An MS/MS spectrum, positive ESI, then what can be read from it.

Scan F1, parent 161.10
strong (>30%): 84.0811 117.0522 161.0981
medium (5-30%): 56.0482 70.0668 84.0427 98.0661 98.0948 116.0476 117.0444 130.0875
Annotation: Reads as inorganic or metal-containing ion. This scan alone may not settle the call. (p = 0.78). It comes off at 68 s.

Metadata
Source: Mus musculus
MS platform: ABI Sciex 5600 TripleTOF
Run details: treatment: untreated control; material: serum; genotype: wild type; chromatography: Reversed phase; ACQUITY UPLC BEH C18 (100 x 2.1mm,1.7um)
Data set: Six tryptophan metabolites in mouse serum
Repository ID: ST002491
